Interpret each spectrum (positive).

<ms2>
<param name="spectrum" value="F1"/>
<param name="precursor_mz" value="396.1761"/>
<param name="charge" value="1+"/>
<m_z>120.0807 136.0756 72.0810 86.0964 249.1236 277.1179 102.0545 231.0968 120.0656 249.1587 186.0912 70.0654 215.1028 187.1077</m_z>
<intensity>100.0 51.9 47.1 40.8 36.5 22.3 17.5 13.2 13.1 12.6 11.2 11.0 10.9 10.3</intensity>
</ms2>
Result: C18H26N3O7+; most likely C18H25N3O7 as [M+H]+. No structure assigned. This scan alone may not settle the call. Estimated probability 0.93. Retention 1.2 min.
Possible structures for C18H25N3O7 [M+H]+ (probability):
  Val-Asp-Tyr, CC(C)C(N)C(=O)NC(CC(=O)O)C(=O)NC(Cc1ccc(O)cc1)C(=O)O, p=0.44
  none of these, p=0.56
Peaks:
  m/z 70.0654 C4H8N+
  m/z 72.0810 C4H10N+
  m/z 86.0964 C5H12N+
  m/z 102.0545 C4H8NO2+
  m/z 120.0656 C4H10NO3+
  m/z 120.0807 C8H10N+
  m/z 136.0756 C8H10NO+
  m/z 186.0912 C12H12NO+
  m/z 187.1077 C8H15N2O3+
  m/z 215.1028 C9H15N2O4+
  m/z 231.0968 C9H15N2O5+
  m/z 249.1236 C13H17N2O3+
  m/z 249.1587 C14H21N2O2+
  m/z 277.1179 C14H17N2O4+

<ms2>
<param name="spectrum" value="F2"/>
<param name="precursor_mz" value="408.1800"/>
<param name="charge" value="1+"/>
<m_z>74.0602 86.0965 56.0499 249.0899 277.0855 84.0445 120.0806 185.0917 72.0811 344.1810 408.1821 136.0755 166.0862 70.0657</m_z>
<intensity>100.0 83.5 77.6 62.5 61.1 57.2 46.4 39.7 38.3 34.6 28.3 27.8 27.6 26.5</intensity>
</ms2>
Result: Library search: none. Ranked ion formulas (unconfirmed): C16H30N3O7S+ (100% of fragment height). Fragments with one fitting formula: 120.0806 C8H10N+, 86.0965 C5H12N+, 84.0445 C4H6NO+, 74.0602 C3H8NO+, 72.0811 C4H10N+, 70.0657 C4H8N+, 56.0499 C3H6N+. Retention 1.2 min.

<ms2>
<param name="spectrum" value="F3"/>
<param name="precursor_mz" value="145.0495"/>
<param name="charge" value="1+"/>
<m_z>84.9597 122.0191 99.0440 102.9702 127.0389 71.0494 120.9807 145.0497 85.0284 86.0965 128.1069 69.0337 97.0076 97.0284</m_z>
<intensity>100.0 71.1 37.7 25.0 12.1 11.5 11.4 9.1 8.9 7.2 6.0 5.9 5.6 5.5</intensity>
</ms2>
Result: Tentative composition C6H9O4+. Some main peaks are unassigned, so the spectrum may be mixed. Retention 1.2 min.

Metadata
Source given for the study: environmental samples
Mass spectrometer: Q Exactive
Preparation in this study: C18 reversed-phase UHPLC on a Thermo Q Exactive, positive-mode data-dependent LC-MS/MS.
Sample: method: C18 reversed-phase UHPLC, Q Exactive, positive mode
Dataset: EMP 500 Metabolomics
MassIVE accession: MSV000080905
